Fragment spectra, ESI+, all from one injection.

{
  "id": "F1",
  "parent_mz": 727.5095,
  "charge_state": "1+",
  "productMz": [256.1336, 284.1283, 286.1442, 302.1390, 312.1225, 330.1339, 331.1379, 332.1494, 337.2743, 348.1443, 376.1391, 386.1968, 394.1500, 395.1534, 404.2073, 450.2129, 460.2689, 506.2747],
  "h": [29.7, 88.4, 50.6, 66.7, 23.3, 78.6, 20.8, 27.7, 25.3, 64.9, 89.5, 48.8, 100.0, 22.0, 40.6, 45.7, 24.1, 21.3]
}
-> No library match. No confident formula. Eluted at 430 s.

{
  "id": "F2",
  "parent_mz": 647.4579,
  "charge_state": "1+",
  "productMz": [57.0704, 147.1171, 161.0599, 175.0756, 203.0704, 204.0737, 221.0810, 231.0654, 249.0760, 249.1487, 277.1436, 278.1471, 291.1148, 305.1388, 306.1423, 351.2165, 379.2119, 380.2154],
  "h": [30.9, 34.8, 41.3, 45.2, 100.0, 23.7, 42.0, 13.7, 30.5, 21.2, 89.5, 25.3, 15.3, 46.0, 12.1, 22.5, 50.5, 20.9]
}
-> Best ion formula, uncertain: C42H64O3P+. This scan alone may not settle the call. Much of the strong signal is not assigned to this ion. Eluted at 431 s.

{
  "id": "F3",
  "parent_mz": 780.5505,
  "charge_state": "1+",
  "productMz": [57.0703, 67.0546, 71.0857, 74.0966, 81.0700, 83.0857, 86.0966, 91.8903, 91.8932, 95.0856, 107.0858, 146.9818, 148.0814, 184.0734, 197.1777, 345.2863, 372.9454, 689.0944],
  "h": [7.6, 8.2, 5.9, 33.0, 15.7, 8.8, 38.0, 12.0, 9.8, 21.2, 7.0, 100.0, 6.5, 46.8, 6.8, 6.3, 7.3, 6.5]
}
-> Best ion formula, uncertain: C42H80NNaO8P+. Likely class: Glycerophospholipids. Estimated probability 0.88. Eluted at 432 s.
Fragment ions: 57.0703: C4H9+; 67.0546: C5H7+; 71.0857: C5H11+; 74.0966: C4H12N+; 81.0700: C6H9+; 83.0857: C6H11+; 86.0966: C5H12N+; 95.0856: C7H11+; 107.0858: C8H11+; 146.9818: C2H5NaO4P+

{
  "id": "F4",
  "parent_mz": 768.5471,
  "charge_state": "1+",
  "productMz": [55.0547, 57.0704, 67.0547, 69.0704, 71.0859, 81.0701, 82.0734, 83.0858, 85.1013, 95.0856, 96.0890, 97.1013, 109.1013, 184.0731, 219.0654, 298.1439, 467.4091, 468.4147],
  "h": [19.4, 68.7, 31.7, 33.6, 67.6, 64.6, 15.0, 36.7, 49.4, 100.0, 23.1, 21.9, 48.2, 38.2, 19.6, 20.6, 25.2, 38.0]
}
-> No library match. No confident formula. By mass alone: 109.1013 C8H13+, 97.1013 C7H13+, 95.0856 C7H11+, 85.1013 C6H13+, 83.0858 C6H11+, 81.0701 C6H9+, 71.0859 C5H11+, 69.0704 C5H9+, 67.0547 C5H7+, 57.0704 C4H9+, 55.0547 C4H7+. Eluted at 435 s.

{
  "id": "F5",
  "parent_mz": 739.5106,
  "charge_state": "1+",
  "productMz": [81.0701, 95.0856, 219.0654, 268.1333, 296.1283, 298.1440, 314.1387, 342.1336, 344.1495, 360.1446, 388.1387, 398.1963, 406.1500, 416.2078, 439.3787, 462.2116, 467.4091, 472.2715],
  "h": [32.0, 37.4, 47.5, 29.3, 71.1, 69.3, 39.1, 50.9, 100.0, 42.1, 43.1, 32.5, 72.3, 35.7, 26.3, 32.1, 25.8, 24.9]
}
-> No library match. No confident formula. By mass alone: 95.0856 C7H11+, 81.0701 C6H9+. Eluted at 436 s.

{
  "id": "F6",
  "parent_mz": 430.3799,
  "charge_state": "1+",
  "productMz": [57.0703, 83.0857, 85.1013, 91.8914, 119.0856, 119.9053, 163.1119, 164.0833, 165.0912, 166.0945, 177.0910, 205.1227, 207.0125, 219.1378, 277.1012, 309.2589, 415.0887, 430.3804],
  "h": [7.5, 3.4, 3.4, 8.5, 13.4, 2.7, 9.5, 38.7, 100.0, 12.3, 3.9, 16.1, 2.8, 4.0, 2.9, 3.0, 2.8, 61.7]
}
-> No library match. No confident formula. By mass alone: 165.0912 C10H13O2+, 163.1119 C11H15O+, 119.0856 C9H11+, 57.0703 C4H9+. Eluted at 436 s.

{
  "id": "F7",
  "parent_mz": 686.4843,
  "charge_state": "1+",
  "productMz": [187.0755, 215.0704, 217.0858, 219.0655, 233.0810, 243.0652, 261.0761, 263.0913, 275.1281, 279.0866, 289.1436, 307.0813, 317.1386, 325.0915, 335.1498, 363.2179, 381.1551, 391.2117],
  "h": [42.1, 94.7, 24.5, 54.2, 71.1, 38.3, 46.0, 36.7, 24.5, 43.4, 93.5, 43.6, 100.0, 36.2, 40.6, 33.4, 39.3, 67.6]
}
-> Best ion formula, uncertain: C37H68NO10+. This scan alone may not settle the call. Estimated probability 0.71. Eluted at 437 s.
Fragment ions: 187.0755: C12H11O2+; 215.0704: C13H11O3+; 217.0858: C13H13O3+; 219.0655: C12H11O4+; 233.0810: C13H13O4+; 243.0652: C14H11O4+; 261.0761: C14H13O5+; 263.0913: C14H15O5+; 275.1281: C16H19O4+; 279.0866: C14H15O6+; 289.1436: C17H21O4+; 307.0813: C15H15O7+; 317.1386: C18H21O5+; 325.0915: C15H17O8+; 335.1498: C18H23O6+; 363.2179: C21H31O5+

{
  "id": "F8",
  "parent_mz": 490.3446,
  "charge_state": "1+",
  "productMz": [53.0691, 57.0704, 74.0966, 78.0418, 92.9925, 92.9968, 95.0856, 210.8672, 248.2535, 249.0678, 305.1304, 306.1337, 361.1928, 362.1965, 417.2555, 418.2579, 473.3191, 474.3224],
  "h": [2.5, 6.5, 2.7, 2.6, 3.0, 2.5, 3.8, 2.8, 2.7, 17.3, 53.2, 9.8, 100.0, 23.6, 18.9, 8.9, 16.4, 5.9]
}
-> Best ion formula, uncertain: C29H49NO3P+. Likely class: Benzene and substituted derivatives. This scan alone may not settle the call. Estimated probability 0.77. Eluted at 439 s.
Candidates for C29H45O3P [M+NH4]+, with the chance of each: bis(2,4-ditert-butylphenyl) methyl phosphite, COP(Oc1ccc(C(C)(C)C)cc1C(C)(C)C)Oc1ccc(C(C)(C)C)cc1C(C)(C)C (0.29); CC(C)(C)c1ccc(OP(C)(=O)Oc2ccc(C(C)(C)C)cc2C(C)(C)C)c(C(C)(C)C)c1 (0.08); other (0.63)
Fragment ions: 57.0704: C4H9+; 249.0678: C13H14O3P+; 305.1304: C17H22O3P+ (C12H27N lost); 361.1928: C21H30O3P+ (C8H19N lost); 417.2555: C25H38O3P+ (C4H11N lost); 473.3191: C29H46O3P+ (NH3 lost)

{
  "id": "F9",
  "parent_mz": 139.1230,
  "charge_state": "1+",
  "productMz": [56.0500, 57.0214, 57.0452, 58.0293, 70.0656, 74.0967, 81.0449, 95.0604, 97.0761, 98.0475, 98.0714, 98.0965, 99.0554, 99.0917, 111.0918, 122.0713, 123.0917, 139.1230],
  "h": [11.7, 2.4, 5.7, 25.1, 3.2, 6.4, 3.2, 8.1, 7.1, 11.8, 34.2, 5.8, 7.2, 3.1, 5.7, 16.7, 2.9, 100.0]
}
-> Best ion formula, uncertain: C8H15N2+. This scan alone may not settle the call. Eluted at 439 s.

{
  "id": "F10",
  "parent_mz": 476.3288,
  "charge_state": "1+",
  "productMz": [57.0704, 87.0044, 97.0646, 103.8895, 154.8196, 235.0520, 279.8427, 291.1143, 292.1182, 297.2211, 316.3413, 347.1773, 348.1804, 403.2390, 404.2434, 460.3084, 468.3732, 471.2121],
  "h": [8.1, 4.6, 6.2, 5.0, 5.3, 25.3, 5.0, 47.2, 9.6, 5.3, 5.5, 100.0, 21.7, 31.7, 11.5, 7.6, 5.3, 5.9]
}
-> Tentatively bis(2,4-ditert-butylphenyl) hydrogen phosphite, CC(C)(C)c1ccc(OP(O)Oc2ccc(C(C)(C)C)cc2C(C)(C)C)c(C(C)(C)C)c1 (C28H43O3P, [M+NH4]+). Likely class: Benzene and substituted derivatives. Estimated probability 0.57. Eluted at 442 s.
Candidates for C28H43O3P [M+NH4]+, with the chance of each: bis(2,4-ditert-butylphenyl) hydrogen phosphite, CC(C)(C)c1ccc(OP(O)Oc2ccc(C(C)(C)C)cc2C(C)(C)C)c(C(C)(C)C)c1 (0.57); other (0.43)
Fragment ions: 57.0704: C4H9+; 235.0520: C12H12O3P+; 291.1143: C16H20O3P+ (C12H27N lost); 347.1773: C20H28O3P+ (C8H19N lost); 403.2390: C24H36O3P+ (C4H11N lost)

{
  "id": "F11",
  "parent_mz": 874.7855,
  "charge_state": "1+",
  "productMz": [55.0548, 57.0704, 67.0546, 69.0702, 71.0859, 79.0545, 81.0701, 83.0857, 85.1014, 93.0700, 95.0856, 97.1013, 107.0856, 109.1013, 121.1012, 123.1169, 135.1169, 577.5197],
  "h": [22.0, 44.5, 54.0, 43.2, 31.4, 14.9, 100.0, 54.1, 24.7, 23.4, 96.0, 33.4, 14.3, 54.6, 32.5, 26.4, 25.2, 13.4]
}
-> Best ion formula, uncertain: C55H104NO6+. Eluted at 444 s.
Fragment ions: 55.0548: C4H7+; 57.0704: C4H9+; 67.0546: C5H7+; 69.0702: C5H9+; 71.0859: C5H11+; 79.0545: C6H7+; 81.0701: C6H9+; 83.0857: C6H11+; 85.1014: C6H13+; 93.0700: C7H9+; 95.0856: C7H11+; 97.1013: C7H13+; 107.0856: C8H11+; 109.1013: C8H13+; 121.1012: C9H13+; 123.1169: C9H15+; 135.1169: C10H15+; 577.5197: C37H69O4+

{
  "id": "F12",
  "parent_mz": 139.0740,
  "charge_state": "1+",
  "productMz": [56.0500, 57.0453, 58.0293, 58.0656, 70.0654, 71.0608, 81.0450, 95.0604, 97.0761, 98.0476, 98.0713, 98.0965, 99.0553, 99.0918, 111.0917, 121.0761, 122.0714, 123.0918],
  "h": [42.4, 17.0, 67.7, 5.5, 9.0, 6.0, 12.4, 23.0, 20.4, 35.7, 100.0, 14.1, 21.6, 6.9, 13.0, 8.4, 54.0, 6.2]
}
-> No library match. No confident formula. By mass alone: 122.0714 C6H8N3+, 99.0553 C4H7N2O+, 98.0713 C4H8N3+, 97.0761 C5H9N2+, 95.0604 C5H7N2+, 81.0450 C4H5N2+, 71.0608 C3H7N2+, 70.0654 C4H8N+, 58.0656 C3H8N+. Eluted at 445 s.

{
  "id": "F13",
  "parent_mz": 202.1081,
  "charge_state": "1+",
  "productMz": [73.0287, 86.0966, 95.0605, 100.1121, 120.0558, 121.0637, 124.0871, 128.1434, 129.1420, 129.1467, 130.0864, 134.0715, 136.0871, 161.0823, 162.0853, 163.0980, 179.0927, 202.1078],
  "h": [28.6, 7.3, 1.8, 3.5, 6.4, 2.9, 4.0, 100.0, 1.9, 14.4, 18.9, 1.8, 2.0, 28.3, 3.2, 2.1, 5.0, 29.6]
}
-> Composition C9H16NO4+; not identified further. This scan alone may not settle the call. Much of the strong signal is not assigned to this ion. Eluted at 446 s.

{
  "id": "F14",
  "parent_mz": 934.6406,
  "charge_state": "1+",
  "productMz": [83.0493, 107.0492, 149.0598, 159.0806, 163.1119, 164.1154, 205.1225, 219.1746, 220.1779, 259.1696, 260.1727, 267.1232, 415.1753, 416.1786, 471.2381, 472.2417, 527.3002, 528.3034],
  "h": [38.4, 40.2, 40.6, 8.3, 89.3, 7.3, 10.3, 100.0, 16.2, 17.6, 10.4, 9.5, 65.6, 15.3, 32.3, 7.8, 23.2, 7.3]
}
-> Tentatively CC(C)(C)c1cc(CCC(=O)OCC(CO)(COC(=O)CCc2cc(C(C)(C)C)c(O)c(C(C)(C)C)c2)COC(=O)CCc2cc(C(C)(C)C)c(O)c(C(C)(C)C)c2)cc(C(C)(C)C)c1O (C56H84O10, [M+NH4]+). Likely class: Benzene and substituted derivatives. Estimated probability 0.68. Eluted at 447 s.
Candidates for C56H84O10 [M+NH4]+, with the chance of each: CC(C)(C)c1cc(CCC(=O)OCC(CO)(COC(=O)CCc2cc(C(C)(C)C)c(O)c(C(C)(C)C)c2)COC(=O)CCc2cc(C(C)(C)C)c(O)c(C(C)(C)C)c2)cc(C(C)(C)C)c1O (0.68); other (0.32)
Fragment ions: 83.0493: C5H7O+; 107.0492: C7H7O+; 149.0598: C9H9O2+; 159.0806: C11H11O+; 163.1119: C11H15O+; 205.1225: C13H17O2+; 219.1746: C15H23O+; 259.1696: C17H23O2+; 267.1232: C14H19O5+; 415.1753: C23H27O7+; 471.2381: C27H35O7+; 527.3002: C31H43O7+

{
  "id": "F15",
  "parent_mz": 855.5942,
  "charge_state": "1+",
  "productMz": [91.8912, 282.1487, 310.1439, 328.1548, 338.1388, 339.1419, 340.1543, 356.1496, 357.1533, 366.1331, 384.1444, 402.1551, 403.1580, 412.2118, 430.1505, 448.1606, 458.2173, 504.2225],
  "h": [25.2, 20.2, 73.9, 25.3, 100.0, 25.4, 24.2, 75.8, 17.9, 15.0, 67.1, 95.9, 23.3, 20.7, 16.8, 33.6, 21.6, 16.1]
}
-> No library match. No confident formula. Eluted at 447 s.

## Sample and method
Source: Homo sapiens
Acquired on: Q Exactive
Material: human milk
Tags: Human milk, Breastmilk
